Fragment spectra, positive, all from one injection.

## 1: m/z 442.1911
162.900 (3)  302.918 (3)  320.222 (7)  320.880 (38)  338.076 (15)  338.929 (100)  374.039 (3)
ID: Ion formula C17H32NO12+; adduct and structure open. A better scan would help confirm this. Much of the strong signal is not assigned to this ion. Elutes at 2007 s. Collision energy 35.

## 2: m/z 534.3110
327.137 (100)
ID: Tentative formulas, best first: C35H40N3O2+ (score 0.32, explains 91%). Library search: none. Elutes at 2013 s. Collision energy 35.

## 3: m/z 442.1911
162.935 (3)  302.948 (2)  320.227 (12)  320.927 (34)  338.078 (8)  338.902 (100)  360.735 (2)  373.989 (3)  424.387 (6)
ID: Ion formula C17H32NO12+; adduct and structure open. A better scan would help confirm this. Much of the strong signal is not assigned to this ion. Elutes at 2009 s. Collision energy 35.

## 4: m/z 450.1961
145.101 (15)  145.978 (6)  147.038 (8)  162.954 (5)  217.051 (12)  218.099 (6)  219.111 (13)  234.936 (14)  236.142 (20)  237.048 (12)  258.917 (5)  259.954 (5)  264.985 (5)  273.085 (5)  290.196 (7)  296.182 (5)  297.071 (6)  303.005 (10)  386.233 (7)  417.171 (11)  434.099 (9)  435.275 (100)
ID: Ion formula C19H32NO11+; adduct and structure open. A better scan would help confirm this. Much of the strong signal is not assigned to this ion. Elutes at 2037 s. Collision energy 35.

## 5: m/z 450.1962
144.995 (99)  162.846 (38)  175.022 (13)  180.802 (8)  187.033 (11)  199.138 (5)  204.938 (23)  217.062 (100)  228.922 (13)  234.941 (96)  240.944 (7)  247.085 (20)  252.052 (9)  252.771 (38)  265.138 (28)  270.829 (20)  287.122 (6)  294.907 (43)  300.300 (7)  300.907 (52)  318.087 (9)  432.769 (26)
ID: Ion formula C19H32NO11+; adduct and structure open. A better scan would help confirm this. Much of the strong signal is not assigned to this ion. Elutes at 2040 s. Collision energy 35.

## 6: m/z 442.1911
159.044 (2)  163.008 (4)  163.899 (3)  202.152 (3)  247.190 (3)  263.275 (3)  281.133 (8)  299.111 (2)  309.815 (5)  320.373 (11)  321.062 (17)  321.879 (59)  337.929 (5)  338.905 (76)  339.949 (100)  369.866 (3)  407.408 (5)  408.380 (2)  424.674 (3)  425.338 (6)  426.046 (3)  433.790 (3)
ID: Ion formula C17H32NO12+; adduct and structure open. A better scan would help confirm this. Much of the strong signal is not assigned to this ion. Elutes at 1990 s. Collision energy 35.

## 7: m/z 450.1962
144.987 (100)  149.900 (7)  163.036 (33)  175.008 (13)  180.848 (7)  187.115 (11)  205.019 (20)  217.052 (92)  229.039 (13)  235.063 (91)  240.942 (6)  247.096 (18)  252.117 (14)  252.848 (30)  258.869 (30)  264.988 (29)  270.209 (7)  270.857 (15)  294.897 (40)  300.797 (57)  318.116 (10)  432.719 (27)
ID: Ion formula C19H32NO11+; adduct and structure open. A better scan would help confirm this. Much of the strong signal is not assigned to this ion. Elutes at 2038 s. Collision energy 35.

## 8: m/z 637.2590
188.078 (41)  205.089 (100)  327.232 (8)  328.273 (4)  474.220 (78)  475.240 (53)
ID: Tentative formulas, best first: C30H41N2O13+ (score 0.23, explains 85%). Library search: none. Elutes at 2038 s. Collision energy 35.

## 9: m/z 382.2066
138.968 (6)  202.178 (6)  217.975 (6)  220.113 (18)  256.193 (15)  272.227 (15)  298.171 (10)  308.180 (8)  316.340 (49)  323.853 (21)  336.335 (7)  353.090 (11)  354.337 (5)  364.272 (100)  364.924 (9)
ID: Ion formula probably C16H32NO9+. This ion alone may not settle the call. Much of the strong signal is not assigned to this ion. Elutes at 1932 s. Collision energy 35.

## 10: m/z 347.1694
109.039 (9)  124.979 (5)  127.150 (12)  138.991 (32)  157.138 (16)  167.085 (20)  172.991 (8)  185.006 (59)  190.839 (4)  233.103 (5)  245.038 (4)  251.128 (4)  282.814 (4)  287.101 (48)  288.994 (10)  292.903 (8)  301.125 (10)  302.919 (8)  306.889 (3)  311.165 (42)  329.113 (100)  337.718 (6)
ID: Ion formula probably C16H27O8+. The call may need more than this one scan. Much of the strong signal is not assigned to this ion. Elutes at 1960 s. Collision energy 35.

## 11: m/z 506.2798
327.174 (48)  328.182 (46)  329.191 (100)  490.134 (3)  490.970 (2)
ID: Tentative formulas, best first: C33H36N3O2+ (score 0.50, explains 88%). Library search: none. Elutes at 2026 s. Collision energy 35.

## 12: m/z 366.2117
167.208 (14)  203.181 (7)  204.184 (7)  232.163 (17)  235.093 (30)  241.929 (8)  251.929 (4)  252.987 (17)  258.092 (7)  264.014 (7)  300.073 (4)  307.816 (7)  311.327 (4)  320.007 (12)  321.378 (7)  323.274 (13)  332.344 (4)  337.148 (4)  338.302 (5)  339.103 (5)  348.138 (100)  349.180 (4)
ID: Ion formula C16H32NO8+; adduct and structure open. A better scan would help confirm this. Much of the strong signal is not assigned to this ion. Elutes at 1932 s. Collision energy 35.

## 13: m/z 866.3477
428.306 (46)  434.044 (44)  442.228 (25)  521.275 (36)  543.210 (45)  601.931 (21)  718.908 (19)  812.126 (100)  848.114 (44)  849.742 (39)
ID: Ion formula probably C34H60NO24+. This ion alone may not settle the call. Much of the strong signal is not assigned to this ion. Elutes at 1997 s. Collision energy 35.

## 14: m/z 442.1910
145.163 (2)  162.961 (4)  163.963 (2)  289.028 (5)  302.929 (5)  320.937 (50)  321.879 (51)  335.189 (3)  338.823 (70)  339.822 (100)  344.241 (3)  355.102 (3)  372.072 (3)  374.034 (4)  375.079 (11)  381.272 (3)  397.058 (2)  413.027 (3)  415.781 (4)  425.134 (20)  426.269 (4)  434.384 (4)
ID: Ion formula C17H32NO12+; adduct and structure open. A better scan would help confirm this. Much of the strong signal is not assigned to this ion. Elutes at 1992 s. Collision energy 35.

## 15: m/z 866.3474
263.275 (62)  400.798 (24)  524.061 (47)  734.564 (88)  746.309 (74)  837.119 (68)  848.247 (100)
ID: Ion formula probably C34H60NO24+. This ion alone may not settle the call. Much of the strong signal is not assigned to this ion. Elutes at 1998 s. Collision energy 35.

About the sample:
Listed for the study as a whole: Petroselinum crispum, blank sample
Instrument: LTQ-FT (Thermo Fisher Scientific)
Sample metadata: cultivar: Paramount; treatment: greenhouse grown, 34S labeled; organism: Petroselinum crispum; tissue: shoot
Dataset: LC-MS analysis of parsley
Accession: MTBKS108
